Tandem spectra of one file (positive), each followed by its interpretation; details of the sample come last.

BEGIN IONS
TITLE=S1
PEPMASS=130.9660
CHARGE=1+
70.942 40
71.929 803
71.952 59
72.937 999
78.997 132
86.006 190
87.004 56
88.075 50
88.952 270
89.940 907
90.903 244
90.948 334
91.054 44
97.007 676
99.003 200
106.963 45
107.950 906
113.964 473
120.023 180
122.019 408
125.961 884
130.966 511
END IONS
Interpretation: Reads as iron adduct ion (FeC2H5NO2+). tR 204 s.

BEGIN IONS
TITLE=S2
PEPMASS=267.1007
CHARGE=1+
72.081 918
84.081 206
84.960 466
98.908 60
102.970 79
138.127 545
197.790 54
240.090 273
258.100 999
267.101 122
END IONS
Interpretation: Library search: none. No confident formula. Neutral losses: HCN to 240.090. Small ions: 138.127 C9H16N+, 84.081 C5H10N+, 72.081 C4H10N+. Commonly read as 84.081 (lysine or pipecolate immonium), though other structures fit. tR 203 s.

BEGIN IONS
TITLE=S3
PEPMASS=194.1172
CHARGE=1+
58.066 174 C3H8N+
107.049 28 C7H7O+ loss of C4H9NO
135.044 602 C8H7O2+ loss of C3H9N
136.048 20
194.117 999 C11H16NO2+ (precursor)
END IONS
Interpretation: Tentatively (4-carboxyphenyl)methyl-trimethylazanium, C[N+](C)(C)Cc1ccc(C(=O)O)cc1 (C11H16NO2, [M]+). tR 190 s.
Structure candidates for C11H16NO2 [M]+, most likely first: (4-carboxyphenyl)methyl-trimethylazanium, C[N+](C)(C)Cc1ccc(C(=O)O)cc1: 0.58; (3-carboxyphenyl)methyl-trimethylazanium, C[N+](C)(C)Cc1cccc(C(=O)O)c1: 0.06; not listed: 0.36

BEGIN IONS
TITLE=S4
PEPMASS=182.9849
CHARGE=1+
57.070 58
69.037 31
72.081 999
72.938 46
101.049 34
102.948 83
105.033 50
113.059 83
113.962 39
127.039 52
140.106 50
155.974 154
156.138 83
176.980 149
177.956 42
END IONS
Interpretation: Likely inorganic or metal-containing ion. This scan alone may not settle the call. tR 199 s.

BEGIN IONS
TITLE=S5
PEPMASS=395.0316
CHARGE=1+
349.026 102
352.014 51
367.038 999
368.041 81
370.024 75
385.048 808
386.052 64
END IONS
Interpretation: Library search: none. No confident formula. Neutral losses: CO to 367.038, CH2O2 to 349.026. tR 217 s.

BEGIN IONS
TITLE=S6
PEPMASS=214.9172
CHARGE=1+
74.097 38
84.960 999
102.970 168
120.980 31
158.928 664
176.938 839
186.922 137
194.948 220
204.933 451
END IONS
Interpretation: Likely inorganic or metal-containing ion. tR 193 s.

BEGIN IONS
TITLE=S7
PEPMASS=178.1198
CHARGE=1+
58.065 176 C3H8N+
62.917 37
88.021 61
91.054 52 C7H7+ loss of C4H9NO
119.049 524 C8H7O+ loss of C3H9N
155.974 74
178.122 999 C11H16NO+ (precursor)
END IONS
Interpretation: Likely formula C11H15NO ([M+H]+, ion C11H16NO+). tR 201 s.

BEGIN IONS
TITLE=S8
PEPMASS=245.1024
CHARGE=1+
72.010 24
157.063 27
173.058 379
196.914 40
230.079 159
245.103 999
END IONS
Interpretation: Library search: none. Tentative formulas, best first: C12H13N4O2+, score 0.17. tR 217 s.

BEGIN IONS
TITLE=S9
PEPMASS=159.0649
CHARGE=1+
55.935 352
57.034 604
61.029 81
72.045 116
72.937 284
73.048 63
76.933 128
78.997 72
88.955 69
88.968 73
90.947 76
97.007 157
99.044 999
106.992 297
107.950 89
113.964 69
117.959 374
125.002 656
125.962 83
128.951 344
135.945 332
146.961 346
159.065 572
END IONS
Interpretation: Tentative composition C7H11O4+. tR 221 s.

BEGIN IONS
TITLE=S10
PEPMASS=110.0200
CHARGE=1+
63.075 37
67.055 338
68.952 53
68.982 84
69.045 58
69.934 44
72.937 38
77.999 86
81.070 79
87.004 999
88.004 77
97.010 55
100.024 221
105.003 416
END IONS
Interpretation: Reads as magnesium adduct ion (MgC2H4N3O+). This scan alone may not settle the call. tR 216 s.

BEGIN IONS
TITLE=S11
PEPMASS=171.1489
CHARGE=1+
55.055 30 C4H7+
72.045 482 C3H6NO+ loss of C6H13N
83.086 156 C6H11+ loss of C3H8N2O
89.071 733 C3H9N2O+ loss of C6H10
107.950 104
125.961 80
128.950 25
130.966 126
148.977 357
166.971 24
171.149 999 C9H19N2O+ (precursor)
END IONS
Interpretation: Likely formula C9H18N2O ([M+H]+, ion C9H19N2O+). tR 193 s.
Structure candidates for C9H18N2O [M+H]+, most likely first: 3-Cyclohexyl-1,1-dimethylurea, CN(C)C(=O)NC1CCCCC1: 0.49; not listed: 0.51

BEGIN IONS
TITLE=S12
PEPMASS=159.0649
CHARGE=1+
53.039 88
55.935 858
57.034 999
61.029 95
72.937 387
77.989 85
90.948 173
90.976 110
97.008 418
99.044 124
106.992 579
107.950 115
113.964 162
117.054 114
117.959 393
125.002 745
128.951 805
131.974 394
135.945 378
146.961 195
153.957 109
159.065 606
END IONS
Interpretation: Tentative composition C7H11O4+. This scan alone may not settle the call. Some main peaks are unassigned, so the spectrum may be mixed. tR 187 s.

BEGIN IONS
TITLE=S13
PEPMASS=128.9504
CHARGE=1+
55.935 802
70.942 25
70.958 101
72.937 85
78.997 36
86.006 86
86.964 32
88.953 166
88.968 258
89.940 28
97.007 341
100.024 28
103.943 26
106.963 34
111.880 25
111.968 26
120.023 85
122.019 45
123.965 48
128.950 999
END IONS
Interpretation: Likely inorganic or metal-containing ion. tR 209 s.

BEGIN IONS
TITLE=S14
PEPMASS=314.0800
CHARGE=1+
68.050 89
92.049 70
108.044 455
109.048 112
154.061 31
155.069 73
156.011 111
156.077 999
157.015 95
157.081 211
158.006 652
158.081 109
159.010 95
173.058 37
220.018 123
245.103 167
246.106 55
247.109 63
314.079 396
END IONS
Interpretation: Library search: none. No confident formula. Small ions: 158.081 C7H12NO3+, 156.077 C6H10N3O2+, 108.044 C6H6NO+, 92.049 C6H6N+, 68.050 C4H6N+. tR 218 s.

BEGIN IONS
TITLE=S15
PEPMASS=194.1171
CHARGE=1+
58.065 175 C3H8N+
107.049 29 C7H7O+ loss of C4H9NO
135.044 554 C8H7O2+ loss of C3H9N
136.047 22
194.117 999 C11H16NO2+ (precursor)
END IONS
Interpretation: Tentatively (4-carboxyphenyl)methyl-trimethylazanium, C[N+](C)(C)Cc1ccc(C(=O)O)cc1 (C11H16NO2, [M]+). tR 220 s.
Structure candidates for C11H16NO2 [M]+, most likely first: (4-carboxyphenyl)methyl-trimethylazanium, C[N+](C)(C)Cc1ccc(C(=O)O)cc1: 0.58; (3-carboxyphenyl)methyl-trimethylazanium, C[N+](C)(C)Cc1cccc(C(=O)O)c1: 0.06; not listed: 0.36

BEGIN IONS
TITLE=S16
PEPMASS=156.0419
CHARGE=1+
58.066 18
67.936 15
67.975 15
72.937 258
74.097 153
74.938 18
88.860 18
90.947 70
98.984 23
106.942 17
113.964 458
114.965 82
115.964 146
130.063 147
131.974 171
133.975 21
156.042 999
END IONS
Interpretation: Likely inorganic or metal-containing ion. This scan alone may not settle the call. tR 196 s.

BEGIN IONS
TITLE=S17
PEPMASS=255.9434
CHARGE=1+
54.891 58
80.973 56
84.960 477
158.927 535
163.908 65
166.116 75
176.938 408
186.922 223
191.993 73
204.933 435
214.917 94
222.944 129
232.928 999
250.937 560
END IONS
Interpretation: Likely inorganic or metal-containing ion. tR 206 s.

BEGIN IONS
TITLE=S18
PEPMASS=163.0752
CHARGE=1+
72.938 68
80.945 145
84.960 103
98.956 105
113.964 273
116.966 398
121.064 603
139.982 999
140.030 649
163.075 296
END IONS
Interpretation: Composition C10H11O2+; not identified further. This scan alone may not settle the call. Some main peaks are unassigned, so the spectrum may be mixed. tR 198 s.

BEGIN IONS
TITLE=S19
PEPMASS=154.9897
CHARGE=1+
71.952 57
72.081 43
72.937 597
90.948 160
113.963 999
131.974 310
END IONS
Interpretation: Likely inorganic or metal-containing ion. tR 216 s.

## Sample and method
Acquired on: Q Exactive
Study design: Mice received a single intraperitoneal dose of ampicillin, vancomycin or PBS control, and organs were sampled 1 or 6 days later. This dataset holds non-gut and urogenital organ samples, analysed by untargeted LC-MS/MS to see how antibiotics change the metabolome across the body.
Run type: blank
Data set: ABX 3D Mouse Plates 22-28
Accession: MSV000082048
